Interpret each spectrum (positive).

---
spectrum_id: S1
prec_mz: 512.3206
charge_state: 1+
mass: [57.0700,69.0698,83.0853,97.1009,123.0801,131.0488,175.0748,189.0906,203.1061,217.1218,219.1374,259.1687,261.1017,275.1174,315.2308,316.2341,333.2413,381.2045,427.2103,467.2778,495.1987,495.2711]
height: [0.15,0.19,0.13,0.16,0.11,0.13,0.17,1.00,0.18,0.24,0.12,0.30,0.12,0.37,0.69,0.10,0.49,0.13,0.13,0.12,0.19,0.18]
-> Likely formula C27H42O8 ([M+NH4]+, ion C27H46NO8+). (p = 0.76). Elutes at 4.9 min.

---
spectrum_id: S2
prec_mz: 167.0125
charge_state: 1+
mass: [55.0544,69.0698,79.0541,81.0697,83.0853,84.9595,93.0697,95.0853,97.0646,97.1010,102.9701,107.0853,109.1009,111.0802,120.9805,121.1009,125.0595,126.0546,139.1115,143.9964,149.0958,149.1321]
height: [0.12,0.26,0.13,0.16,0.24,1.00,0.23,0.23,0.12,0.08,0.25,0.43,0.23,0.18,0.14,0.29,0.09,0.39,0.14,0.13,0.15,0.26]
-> Likely inorganic or metal-containing ion. This scan alone may not settle the call. (p = 0.78). Elutes at 4.6 min.

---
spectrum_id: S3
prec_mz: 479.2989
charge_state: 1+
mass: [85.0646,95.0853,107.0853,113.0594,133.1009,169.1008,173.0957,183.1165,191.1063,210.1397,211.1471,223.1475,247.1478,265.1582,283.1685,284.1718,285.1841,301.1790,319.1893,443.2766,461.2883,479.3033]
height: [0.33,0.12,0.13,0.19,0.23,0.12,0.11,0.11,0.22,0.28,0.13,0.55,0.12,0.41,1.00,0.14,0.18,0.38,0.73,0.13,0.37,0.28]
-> Losses from the precursor: H2O to 461.2883. Likely formula C27H42O7 ([M+H]+, ion C27H43O7+). Likely class: Steroids and steroid derivatives. (p = 0.98). Elutes at 4.5 min.

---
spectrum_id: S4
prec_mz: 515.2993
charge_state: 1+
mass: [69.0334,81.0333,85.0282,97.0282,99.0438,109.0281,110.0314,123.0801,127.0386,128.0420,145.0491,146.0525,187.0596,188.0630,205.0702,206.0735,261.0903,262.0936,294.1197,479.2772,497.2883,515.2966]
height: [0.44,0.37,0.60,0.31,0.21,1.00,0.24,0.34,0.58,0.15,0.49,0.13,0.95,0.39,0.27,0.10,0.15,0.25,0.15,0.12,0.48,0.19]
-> Losses from the precursor: H2O to 497.2883, 2 H2O to 479.2772. [M+H]+ of C30H42O7; best candidate, uncertain: Cucurbitacin I, CC(C)(O)C=CC(=O)C(C)(O)C1C(O)CC2(C)C3CC=C4C(C=C(O)C(=O)C4(C)C)C3(C)C(=O)CC12C. (p = 0.61). Elutes at 4.5 min.
Chance of each structure for C30H42O7 [M+H]+: Cucurbitacin I, CC(C)(O)C=CC(=O)C(C)(O)C1C(O)CC2(C)C3CC=C4C(C=C(O)C(=O)C4(C)C)C3(C)C(=O)CC12C 61%; Pseudolarolide F, CC1CC2(CC(C)C3C(CC4(C)CCCC5C6=CC(O)(CCC34C)OC6=CC(=O)OC5(C)C)O2)OC1=O 3%; none of these 36%

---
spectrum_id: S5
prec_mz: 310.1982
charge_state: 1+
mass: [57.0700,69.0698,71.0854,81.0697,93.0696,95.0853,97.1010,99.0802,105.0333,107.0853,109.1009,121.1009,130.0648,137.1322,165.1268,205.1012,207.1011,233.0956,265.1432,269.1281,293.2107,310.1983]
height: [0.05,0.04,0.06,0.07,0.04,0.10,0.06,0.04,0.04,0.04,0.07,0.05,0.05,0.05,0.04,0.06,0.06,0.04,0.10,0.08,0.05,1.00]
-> Fragments with one fitting formula: 109.1009 C8H13+, 95.0853 C7H11+, 81.0697 C6H9+. Formula: undetermined. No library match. Elutes at 4.8 min.

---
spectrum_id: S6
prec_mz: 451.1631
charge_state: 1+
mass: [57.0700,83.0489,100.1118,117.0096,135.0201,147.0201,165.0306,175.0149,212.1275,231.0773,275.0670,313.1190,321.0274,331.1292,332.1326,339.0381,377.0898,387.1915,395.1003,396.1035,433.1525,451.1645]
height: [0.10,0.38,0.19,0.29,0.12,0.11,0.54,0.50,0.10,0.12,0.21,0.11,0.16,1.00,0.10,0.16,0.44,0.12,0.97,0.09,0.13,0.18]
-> Losses from the precursor: H2O to 433.1525, C4H8 to 395.1003. Ion formula probably C19H33O8P2+. (p = 0.61). Elutes at 4.9 min.

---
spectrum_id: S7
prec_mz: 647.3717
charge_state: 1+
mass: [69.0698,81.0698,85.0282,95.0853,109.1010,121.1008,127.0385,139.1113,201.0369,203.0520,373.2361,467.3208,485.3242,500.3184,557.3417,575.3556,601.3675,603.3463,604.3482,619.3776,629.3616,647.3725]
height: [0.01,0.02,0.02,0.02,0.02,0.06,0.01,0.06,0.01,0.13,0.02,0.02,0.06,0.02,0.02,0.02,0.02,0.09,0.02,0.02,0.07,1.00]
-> Losses from the precursor: H2O to 629.3616, CO to 619.3776, CH2O2 to 601.3675. Likely formula C30H52N6O8 ([M+Na]+, ion C30H52N6NaO8+). This scan alone may not settle the call. (p = 0.87). Elutes at 4.7 min.

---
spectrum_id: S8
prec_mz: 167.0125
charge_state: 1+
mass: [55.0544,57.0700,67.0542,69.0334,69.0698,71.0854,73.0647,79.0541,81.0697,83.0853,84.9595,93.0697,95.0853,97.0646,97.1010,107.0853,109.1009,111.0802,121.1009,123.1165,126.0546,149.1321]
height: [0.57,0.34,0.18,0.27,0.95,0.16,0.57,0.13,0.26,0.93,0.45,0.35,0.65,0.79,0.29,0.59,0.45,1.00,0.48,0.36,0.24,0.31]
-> Likely inorganic or metal-containing ion. This scan alone may not settle the call. (p = 0.78). Elutes at 5.0 min.

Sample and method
Sample origin: Alternaria
Mass spectrometer: Q Exactive
Method: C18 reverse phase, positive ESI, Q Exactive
Material: fungal culture extract
Time: 3 weeks
Extract: ethyl acetate
Study: Chemical and Genetic Fungal Diversity
